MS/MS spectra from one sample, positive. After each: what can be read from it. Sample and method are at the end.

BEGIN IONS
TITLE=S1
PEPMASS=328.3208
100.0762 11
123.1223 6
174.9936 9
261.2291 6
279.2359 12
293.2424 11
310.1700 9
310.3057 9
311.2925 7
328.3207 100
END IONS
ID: The ion is C20H42NO2+. Eluted at 133 s.

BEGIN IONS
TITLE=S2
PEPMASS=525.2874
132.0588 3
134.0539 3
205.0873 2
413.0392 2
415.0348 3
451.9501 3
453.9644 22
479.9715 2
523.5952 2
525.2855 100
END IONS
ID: The ion is C22H46NaO12+. This ion alone may not settle the call. Eluted at 22 s.

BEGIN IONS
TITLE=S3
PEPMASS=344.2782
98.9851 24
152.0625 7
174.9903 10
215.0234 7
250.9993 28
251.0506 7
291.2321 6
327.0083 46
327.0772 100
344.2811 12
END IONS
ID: The ion is C19H38NO4+. Some main peaks are unassigned, so the spectrum may be mixed. Eluted at 77 s.

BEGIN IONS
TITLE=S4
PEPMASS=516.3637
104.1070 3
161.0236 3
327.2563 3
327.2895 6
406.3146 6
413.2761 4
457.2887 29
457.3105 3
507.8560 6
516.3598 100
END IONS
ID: Losses from the precursor: C3H9N to 457.2887. Low-mass fragments fit 104.1070 C5H14NO+. Ranked ion formulas (unconfirmed): C26H50N3O7+ (71% of fragment height). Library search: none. Eluted at 122 s.

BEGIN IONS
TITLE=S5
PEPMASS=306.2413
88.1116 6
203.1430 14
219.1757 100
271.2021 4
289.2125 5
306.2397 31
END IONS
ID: Low-mass fragments fit 88.1116 C5H14N+. Formula: undetermined. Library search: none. Eluted at 70 s.

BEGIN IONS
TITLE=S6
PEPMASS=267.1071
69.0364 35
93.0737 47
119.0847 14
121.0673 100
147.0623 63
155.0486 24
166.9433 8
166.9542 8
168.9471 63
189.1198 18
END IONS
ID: Formula: undetermined. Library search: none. Eluted at 27 s.

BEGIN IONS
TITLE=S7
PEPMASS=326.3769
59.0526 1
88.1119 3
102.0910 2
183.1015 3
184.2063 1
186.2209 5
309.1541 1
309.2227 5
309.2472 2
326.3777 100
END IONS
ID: Ion formula probably C22H48N+. Eluted at 101 s.

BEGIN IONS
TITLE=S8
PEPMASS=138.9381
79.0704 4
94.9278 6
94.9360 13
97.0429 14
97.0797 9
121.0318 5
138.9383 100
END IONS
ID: Ion formula probably C4HClNaS+. Eluted at 26 s.

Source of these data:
Sample origin: Homo sapiens
Study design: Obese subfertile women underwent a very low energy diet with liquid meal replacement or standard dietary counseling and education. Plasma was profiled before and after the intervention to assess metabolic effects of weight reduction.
Material: plasma
Dataset: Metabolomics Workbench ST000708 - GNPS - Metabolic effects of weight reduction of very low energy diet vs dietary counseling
